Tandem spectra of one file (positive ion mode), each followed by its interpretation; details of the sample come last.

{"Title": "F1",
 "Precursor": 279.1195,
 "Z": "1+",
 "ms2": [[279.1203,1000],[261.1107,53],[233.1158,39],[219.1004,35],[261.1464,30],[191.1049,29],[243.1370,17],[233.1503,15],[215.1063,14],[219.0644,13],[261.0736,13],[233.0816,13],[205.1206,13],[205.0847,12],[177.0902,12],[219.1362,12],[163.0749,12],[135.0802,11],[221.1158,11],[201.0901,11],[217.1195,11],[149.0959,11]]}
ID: Small ions: 149.0959 C10H13O+, 135.0802 C9H11O+. Formula: undetermined. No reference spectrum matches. tR 4.5 min.

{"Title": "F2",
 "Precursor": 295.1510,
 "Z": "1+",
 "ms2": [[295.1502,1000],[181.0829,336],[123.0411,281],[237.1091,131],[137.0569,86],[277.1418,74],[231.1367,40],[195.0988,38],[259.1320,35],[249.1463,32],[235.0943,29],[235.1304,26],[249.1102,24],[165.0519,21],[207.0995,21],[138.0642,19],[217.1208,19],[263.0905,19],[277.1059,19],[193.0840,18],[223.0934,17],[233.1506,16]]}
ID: Best ion formula, uncertain: C14H24NaO5+. tR 5.0 min.
Peak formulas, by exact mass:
123.0411 = C5H8NaO2+
137.0569 = C6H10NaO2+
165.0519 = C7H10NaO3+
181.0829 = C8H14NaO3+
195.0988 = C9H16NaO3+
217.1208 = C14H17O2+ loss of H7NaO3
223.0934 = C10H16NaO4+ loss of C4H8O
233.1506 = C13H22NaO2+ loss of CH2O3
235.1304 = C12H20NaO3+ loss of C2H4O2
237.1091 = C11H18NaO4+ loss of C3H6O
295.1502 = precursor

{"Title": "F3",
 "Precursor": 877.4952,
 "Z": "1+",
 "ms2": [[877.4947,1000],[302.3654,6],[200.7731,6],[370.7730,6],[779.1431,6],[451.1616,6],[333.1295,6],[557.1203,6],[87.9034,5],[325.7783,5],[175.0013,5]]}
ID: Best ion formula, uncertain: C38H78NaO20+. This ion alone may not settle the call. tR 4.8 min.

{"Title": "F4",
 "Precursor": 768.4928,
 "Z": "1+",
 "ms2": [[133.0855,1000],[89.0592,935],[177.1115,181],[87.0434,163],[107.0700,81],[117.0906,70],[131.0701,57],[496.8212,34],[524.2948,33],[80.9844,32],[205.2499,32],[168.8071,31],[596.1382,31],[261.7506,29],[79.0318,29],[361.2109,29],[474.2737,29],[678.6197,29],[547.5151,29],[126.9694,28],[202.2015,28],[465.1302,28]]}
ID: C34H74NO17+; most likely C34H70O17 as [M+NH4]+. No structure assigned. Class: Organooxygen compounds. tR 4.6 min.
Peak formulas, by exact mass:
87.0434 = C4H7O2+
89.0592 = C4H9O2+
107.0700 = C4H11O3+
117.0906 = C6H13O2+
131.0701 = C6H11O3+
133.0855 = C6H13O3+
177.1115 = C8H17O4+
Candidates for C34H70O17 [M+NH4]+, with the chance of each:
CCC(CO)(COCCOCCOCCOCCOCCOCCOCCO)COCCOCCOCCOCCOCCOCCOCCO (in silico): 7%
CCC(COCCOCCOCCOCCO)(COCCOCCOCCOCCOCCO)COCCOCCOCCOCCOCCO (in silico): 4%
none of these: 89%

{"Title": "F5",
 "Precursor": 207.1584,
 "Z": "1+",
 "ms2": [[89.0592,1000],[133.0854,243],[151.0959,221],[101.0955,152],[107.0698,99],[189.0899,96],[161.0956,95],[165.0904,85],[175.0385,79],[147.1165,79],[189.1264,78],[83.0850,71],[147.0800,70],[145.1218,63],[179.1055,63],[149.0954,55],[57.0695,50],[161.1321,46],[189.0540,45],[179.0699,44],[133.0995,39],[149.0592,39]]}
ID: [M+H]+ of C10H22O4; best candidate, uncertain: Triethylene glycol monobutyl ether, CCCCOCCOCCOCCO. Class: Organooxygen compounds. tR 4.8 min.
Peak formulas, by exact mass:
57.0695 = C4H9+
83.0850 = C6H11+
89.0592 = C4H9O2+
101.0955 = C6H13O+
107.0698 = C4H11O3+
133.0854 = C6H13O3+ loss of C4H10O
145.1218 = C8H17O2+ loss of C2H6O2
151.0959 = C6H15O4+ loss of C4H8
Candidates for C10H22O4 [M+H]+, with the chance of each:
Triethylene glycol monobutyl ether, CCCCOCCOCCOCCO: 64%
none of these: 36%

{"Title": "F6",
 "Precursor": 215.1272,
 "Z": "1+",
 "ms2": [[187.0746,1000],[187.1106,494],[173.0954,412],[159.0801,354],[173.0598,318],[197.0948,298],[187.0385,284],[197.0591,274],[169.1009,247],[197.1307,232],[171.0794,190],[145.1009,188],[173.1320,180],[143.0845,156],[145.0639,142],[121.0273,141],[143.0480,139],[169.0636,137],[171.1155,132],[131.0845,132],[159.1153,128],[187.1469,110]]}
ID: Ion formula C11H19O4+; adduct and structure open. This ion alone may not settle the call. tR 5.0 min.

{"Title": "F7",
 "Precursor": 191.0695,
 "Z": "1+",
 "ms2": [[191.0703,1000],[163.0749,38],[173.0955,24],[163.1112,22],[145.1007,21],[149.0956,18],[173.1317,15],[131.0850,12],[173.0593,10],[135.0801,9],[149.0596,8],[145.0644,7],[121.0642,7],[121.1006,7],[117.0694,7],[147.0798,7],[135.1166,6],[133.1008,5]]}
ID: Best ion formula, uncertain: C11H11O3+. tR 5.7 min.

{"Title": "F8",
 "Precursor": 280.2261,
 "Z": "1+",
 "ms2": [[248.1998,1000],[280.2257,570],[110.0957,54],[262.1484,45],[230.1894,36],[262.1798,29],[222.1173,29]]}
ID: C17H30NO2+; most likely C17H29NO2 as [M+H]+. No structure assigned. tR 5.4 min.
Peak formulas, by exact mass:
110.0957 = C7H12N+
248.1998 = C16H26NO+ loss of CH4O
280.2257 = precursor

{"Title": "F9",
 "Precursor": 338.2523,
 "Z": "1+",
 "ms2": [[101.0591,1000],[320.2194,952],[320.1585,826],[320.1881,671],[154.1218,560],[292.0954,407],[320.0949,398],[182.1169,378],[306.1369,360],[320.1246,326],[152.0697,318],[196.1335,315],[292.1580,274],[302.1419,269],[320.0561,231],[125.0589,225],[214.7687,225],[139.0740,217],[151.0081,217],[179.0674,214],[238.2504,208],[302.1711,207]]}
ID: Best ion formula, uncertain: C16H36NO6+. This ion alone may not settle the call. tR 5.7 min.

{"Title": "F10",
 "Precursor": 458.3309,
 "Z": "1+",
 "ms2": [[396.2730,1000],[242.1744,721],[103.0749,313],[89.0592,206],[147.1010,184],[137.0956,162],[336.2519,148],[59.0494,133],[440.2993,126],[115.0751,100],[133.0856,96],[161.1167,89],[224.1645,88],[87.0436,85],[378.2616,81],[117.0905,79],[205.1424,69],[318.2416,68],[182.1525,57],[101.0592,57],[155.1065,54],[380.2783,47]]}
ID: Best ion formula, uncertain: C21H48NO9+. Class: Organooxygen compounds. A better scan would help confirm this. tR 5.4 min.
Peak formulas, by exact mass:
59.0494 = C3H7O+
87.0436 = C4H7O2+
89.0592 = C4H9O2+
101.0592 = C5H9O2+
103.0749 = C5H11O2+
115.0751 = C6H11O2+
117.0905 = C6H13O2+
133.0856 = C6H13O3+
137.0956 = C9H13O+
147.1010 = C7H15O3+
155.1065 = C9H15O2+
161.1167 = C8H17O3+
182.1525 = C11H20NO+
205.1424 = C10H21O4+
224.1645 = C13H22NO2+
242.1744 = C13H24NO3+

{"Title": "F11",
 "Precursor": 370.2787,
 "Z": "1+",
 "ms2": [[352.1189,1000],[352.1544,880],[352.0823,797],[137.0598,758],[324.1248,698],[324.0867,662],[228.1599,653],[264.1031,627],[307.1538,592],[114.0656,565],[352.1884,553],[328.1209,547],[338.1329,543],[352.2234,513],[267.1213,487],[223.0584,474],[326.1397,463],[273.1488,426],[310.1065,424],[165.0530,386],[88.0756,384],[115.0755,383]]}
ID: Best ion formula, uncertain: C17H40NO7+. This ion alone may not settle the call. tR 5.2 min.

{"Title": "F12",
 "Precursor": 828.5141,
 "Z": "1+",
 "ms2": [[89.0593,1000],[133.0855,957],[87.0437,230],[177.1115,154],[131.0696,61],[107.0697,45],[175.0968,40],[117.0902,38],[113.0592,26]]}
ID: Likely OCCOCCOCCOCCOCCOCCOCCOCCOCCOCCOCCOCCOCCOCCOCCOCCOCCOCCO (C36H74O19, [M+NH4]+). Class: Organooxygen compounds. tR 4.7 min.
Peak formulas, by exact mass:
87.0437 = C4H7O2+
89.0593 = C4H9O2+
107.0697 = C4H11O3+
131.0696 = C6H11O3+
133.0855 = C6H13O3+
177.1115 = C8H17O4+
Candidates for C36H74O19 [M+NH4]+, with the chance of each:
OCCOCCOCCOCCOCCOCCOCCOCCOCCOCCOCCOCCOCCOCCOCCOCCOCCOCCO: 70%
none of these: 30%

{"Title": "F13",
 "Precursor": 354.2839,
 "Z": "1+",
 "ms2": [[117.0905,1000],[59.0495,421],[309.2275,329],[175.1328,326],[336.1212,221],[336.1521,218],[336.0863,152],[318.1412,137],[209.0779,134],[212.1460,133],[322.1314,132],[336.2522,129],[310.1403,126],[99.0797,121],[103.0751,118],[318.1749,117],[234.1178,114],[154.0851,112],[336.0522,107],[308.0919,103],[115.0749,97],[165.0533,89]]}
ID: Ion formula C17H40NO6+; adduct and structure open. A better scan would help confirm this. tR 4.9 min.

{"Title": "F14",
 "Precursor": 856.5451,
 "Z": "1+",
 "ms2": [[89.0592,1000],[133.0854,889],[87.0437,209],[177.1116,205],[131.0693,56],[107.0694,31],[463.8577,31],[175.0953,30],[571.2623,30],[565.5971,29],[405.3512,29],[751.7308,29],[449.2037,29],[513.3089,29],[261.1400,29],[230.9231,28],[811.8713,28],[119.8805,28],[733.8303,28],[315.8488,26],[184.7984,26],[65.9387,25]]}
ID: Best ion formula, uncertain: C38H82NO19+. Class: Organooxygen compounds. tR 4.8 min.
Peak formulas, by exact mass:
87.0437 = C4H7O2+
89.0592 = C4H9O2+
131.0693 = C6H11O3+
133.0854 = C6H13O3+
177.1116 = C8H17O4+
Candidates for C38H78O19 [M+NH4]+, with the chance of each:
CCC(CO)(COCCOCCOCCOCCOCCOCCOCCOCCO)COCCOCCOCCOCCOCCOCCOCCOCCO (in silico): 8%
OCCOCCOCCOCCOCCOCCOCCOCCOCCCCOCCOCCOCCOCCOCCOCCOCCOCCOCCO: 4%
none of these: 88%

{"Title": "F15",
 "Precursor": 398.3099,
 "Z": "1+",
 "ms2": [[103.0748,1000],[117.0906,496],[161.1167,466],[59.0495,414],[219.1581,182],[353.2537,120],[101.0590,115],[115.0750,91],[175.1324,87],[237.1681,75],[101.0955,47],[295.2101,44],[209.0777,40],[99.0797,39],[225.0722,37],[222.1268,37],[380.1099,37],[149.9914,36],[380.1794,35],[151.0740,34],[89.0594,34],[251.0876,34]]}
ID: C19H44NO7+; most likely C19H40O7 as [M+NH4]+. No structure assigned. Class: Organooxygen compounds. tR 5.1 min.
Peak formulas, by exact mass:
59.0495 = C3H7O+
101.0590 = C5H9O2+
101.0955 = C6H13O+
103.0748 = C5H11O2+
115.0750 = C6H11O2+
117.0906 = C6H13O2+
161.1167 = C8H17O3+
175.1324 = C9H19O3+
237.1681 = C11H25O5+
295.2101 = C14H31O6+

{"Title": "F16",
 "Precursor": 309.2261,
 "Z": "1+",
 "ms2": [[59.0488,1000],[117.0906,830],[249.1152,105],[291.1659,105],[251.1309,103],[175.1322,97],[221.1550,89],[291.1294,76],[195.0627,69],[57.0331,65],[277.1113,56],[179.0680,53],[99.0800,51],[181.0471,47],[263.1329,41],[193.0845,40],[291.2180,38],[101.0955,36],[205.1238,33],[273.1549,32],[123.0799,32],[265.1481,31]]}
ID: C15H33O6+; most likely C15H32O6 as [M+H]+. No structure assigned. A better scan would help confirm this. tR 4.9 min.
Peak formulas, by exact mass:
57.0331 = C3H5O+
59.0488 = C3H7O+
99.0800 = C6H11O+
117.0906 = C6H13O2+
175.1322 = C9H19O3+
Candidates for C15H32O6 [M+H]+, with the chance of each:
PPG (5), CC(O)COC(C)COC(C)COC(C)COC(C)CO: 30%
CC(O)COC(C)COCC(C)OCC(C)OCC(C)O: 19%
none of these: 51%

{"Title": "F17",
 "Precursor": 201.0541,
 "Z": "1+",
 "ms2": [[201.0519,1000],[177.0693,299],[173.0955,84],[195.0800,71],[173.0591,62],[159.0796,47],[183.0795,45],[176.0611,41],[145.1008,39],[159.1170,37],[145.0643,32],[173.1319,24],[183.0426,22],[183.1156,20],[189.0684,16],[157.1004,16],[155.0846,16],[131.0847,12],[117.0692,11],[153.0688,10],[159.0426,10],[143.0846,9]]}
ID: Losses from the precursor: CO to 173.0591. Formula: undetermined. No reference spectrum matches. tR 5.2 min.

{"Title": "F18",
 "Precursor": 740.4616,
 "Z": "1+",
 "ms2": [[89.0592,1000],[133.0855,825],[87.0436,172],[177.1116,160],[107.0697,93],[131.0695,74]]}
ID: Likely HO-PEG16-OH, OCCOCCOCCOCCOCCOCCOCCOCCOCCOCCOCCOCCOCCOCCOCCOCCO (C32H66O17, [M+NH4]+). Class: Organooxygen compounds. tR 4.5 min.
Peak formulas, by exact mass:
87.0436 = C4H7O2+
89.0592 = C4H9O2+
107.0697 = C4H11O3+
131.0695 = C6H11O3+
133.0855 = C6H13O3+
177.1116 = C8H17O4+
Candidates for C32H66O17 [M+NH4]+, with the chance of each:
HO-PEG16-OH, OCCOCCOCCOCCOCCOCCOCCOCCOCCOCCOCCOCCOCCOCCOCCOCCO: 84%
none of these: 16%

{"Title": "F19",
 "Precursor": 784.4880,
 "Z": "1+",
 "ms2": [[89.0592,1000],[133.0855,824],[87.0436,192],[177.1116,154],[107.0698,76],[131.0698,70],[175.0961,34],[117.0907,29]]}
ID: Likely HO-PEG17-OH, OCCOCCOCCOCCOCCOCCOCCOCCOCCOCCOCCOCCOCCOCCOCCOCCOCCO (C34H70O18, [M+NH4]+). Class: Organooxygen compounds. tR 4.7 min.
Peak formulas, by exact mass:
87.0436 = C4H7O2+
89.0592 = C4H9O2+
107.0698 = C4H11O3+
131.0698 = C6H11O3+
133.0855 = C6H13O3+
177.1116 = C8H17O4+
Candidates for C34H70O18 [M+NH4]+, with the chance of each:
HO-PEG17-OH, OCCOCCOCCOCCOCCOCCOCCOCCOCCOCCOCCOCCOCCOCCOCCOCCOCCO: 87%
none of these: 13%

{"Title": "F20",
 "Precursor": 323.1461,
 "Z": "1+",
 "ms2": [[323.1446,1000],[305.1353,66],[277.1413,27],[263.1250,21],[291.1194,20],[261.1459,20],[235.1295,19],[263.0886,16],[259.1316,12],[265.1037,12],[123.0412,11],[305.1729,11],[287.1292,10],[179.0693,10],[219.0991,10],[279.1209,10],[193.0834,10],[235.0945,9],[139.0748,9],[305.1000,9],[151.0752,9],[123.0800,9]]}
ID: Best ion formula, uncertain: C15H24NaO6+. A better scan would help confirm this. tR 4.6 min.
Peak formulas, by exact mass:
123.0412 = C5H8NaO2+
123.0800 = C8H11O+
139.0748 = C8H11O2+
151.0752 = C9H11O2+
179.0693 = C10H11O3+
193.0834 = C9H14NaO3+
219.0991 = C11H16NaO3+
235.1295 = C12H20NaO3+ loss of C3H4O3
261.1459 = C14H22NaO3+ loss of CH2O3
263.0886 = C12H16NaO5+ loss of C3H8O
263.1250 = C13H20NaO4+ loss of C2H4O2
265.1037 = C12H18NaO5+ loss of C3H6O
291.1194 = C14H20NaO5+ loss of CH4O
305.1353 = C15H22NaO5+ loss of H2O
323.1446 = precursor

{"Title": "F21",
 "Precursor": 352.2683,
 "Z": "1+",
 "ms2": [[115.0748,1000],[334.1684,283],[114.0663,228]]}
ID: C17H38NO6+; most likely C17H34O6 as [M+NH4]+. No structure assigned. A better scan would help confirm this. tR 5.1 min.
Peak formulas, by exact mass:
115.0748 = C6H11O2+

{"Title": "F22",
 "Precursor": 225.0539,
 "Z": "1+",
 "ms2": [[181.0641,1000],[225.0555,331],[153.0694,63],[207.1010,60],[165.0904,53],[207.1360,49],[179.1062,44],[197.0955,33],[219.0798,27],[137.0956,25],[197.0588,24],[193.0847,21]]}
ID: [M+H-H2O]+ of C14H10O4; best candidate, uncertain: Diphenic acid, O=C(O)c1ccccc1-c1ccccc1C(=O)O. tR 5.4 min.
Peak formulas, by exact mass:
153.0694 = C12H9+ loss of C2O3
181.0641 = C13H9O+ loss of CO2
225.0555 = precursor
Candidates, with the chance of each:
Diphenic acid, O=C(O)c1ccccc1-c1ccccc1C(=O)O as [M+H-H2O]+: 59%
benzo[d][2]benzoxepine-5,7-dione, O=c1oc(=O)c2ccccc2c2ccccc12 as [M+H]+: 4%
none of these: 37%

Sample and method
Source given for the study: environmental samples
Acquired on: LTQ Orbitrap Elite
Study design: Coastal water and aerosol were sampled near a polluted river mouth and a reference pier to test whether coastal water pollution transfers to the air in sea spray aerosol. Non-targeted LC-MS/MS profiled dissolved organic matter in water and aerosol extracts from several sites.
Site: Imperial Beach
Method: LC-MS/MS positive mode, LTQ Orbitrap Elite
Latitude and longitude as deposited: 32.58 N, 117.13 W
Setting: coastal air
Material: aerosol
Title: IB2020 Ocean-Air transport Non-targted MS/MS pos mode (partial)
